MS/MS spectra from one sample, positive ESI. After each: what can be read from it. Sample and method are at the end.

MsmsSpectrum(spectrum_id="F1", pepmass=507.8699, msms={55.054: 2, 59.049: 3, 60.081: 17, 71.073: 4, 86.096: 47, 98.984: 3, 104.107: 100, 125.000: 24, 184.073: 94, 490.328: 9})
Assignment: By mass alone: 104.107 C5H14NO+, 86.096 C5H12N+, 60.081 C3H10N+. Observed at 7.4 min.

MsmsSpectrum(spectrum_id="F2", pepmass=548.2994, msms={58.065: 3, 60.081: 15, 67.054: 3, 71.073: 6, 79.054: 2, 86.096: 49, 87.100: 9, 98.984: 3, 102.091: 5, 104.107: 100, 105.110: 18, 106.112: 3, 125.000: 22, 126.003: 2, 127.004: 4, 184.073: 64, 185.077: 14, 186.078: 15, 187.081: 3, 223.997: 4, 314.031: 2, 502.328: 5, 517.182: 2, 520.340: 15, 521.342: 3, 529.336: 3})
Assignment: By mass alone: 104.107 C5H14NO+, 86.096 C5H12N+, 60.081 C3H10N+. Observed at 7.3 min.

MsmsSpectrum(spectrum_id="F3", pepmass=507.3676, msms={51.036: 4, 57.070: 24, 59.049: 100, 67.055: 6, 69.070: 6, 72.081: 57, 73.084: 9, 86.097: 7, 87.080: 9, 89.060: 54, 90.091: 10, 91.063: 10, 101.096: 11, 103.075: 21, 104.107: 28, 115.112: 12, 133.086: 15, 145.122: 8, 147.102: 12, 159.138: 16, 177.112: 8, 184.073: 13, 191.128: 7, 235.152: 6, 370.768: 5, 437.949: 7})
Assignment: By mass alone: 159.138 C9H19O2+, 147.102 C7H15O3+, 145.122 C8H17O2+, 133.086 C6H13O3+, 115.112 C7H15O+, 104.107 C5H14NO+, 103.075 C5H11O2+, 101.096 C6H13O+, 90.091 C4H12NO+, 89.060 C4H9O2+, 87.080 C5H11O+, 86.097 C5H12N+, 72.081 C4H10N+, 69.070 C5H9+, 67.055 C5H7+, 59.049 C3H7O+, 57.070 C4H9+. Observed at 7.4 min.

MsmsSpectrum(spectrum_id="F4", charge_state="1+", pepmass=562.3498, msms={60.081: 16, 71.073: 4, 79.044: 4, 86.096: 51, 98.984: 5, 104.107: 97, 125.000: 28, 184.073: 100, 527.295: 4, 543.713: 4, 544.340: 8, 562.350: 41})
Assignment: Probably PC 20:2, C28H52NO8P, as [M+H]+. Confidence 0.83. Observed at 7.4 min.
Peak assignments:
- 60.081: C3H10N+
- 86.096: C5H12N+
- 98.984: H4O4P+
- 104.107: C5H14NO+
- 125.000: C2H6O4P+
- 184.073: C5H15NO4P+
- 544.340: C28H51NO7P+ (loss of H2O)
- 562.350: C28H53NO8P+ precursor

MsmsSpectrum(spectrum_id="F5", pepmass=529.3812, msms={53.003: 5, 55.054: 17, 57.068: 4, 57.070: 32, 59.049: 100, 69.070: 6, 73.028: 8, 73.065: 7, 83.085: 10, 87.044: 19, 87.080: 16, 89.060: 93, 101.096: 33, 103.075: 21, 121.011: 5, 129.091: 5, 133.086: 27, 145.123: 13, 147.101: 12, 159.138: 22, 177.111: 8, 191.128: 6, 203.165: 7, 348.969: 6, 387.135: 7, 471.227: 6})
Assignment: By mass alone: 159.138 C9H19O2+, 133.086 C6H13O3+, 129.091 C7H13O2+, 103.075 C5H11O2+, 101.096 C6H13O+, 89.060 C4H9O2+, 87.080 C5H11O+, 87.044 C4H7O2+, 83.085 C6H11+, 73.065 C4H9O+, 73.028 C3H5O2+, 69.070 C5H9+, 59.049 C3H7O+, 57.070 C4H9+, 55.054 C4H7+. Observed at 7.4 min.

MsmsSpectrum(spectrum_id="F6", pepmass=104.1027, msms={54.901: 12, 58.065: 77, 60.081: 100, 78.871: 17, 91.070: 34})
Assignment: Unknown. Observed at 7.3 min.

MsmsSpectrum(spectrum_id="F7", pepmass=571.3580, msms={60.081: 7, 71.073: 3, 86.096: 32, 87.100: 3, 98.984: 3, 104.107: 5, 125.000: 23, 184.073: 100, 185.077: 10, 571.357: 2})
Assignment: [M+H]+ of LPC 22:5, C30H52NO7P. What was isolated is the M+1 isotope of that ion. Confidence 0.90. Observed at 7.3 min.

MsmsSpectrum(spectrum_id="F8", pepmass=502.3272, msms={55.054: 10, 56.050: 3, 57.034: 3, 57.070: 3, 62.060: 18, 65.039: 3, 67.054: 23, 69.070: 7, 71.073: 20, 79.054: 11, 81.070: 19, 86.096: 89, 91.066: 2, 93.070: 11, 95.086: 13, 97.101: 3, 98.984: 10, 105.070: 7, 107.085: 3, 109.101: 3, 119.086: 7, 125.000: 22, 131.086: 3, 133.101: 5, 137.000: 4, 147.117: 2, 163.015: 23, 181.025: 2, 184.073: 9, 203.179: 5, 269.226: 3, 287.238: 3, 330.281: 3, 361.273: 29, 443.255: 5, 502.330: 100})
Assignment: Tentative formulas, best first: C26H49NO6P+ (score 0.13, explains 100%). By mass alone: 133.101 C10H13+, 119.086 C9H11+, 105.070 C8H9+, 95.086 C7H11+, 93.070 C7H9+, 86.096 C5H12N+, 81.070 C6H9+, 79.054 C6H7+, 69.070 C5H9+, 67.054 C5H7+, 62.060 C2H8NO+, 55.054 C4H7+. Observed at 7.3 min.

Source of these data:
Organism or sample type: Mus musculus
MS platform: Q Exactive
Extract: 70% methanol
Material: blood serum
Dataset: BAAT knockout mouse metabolome
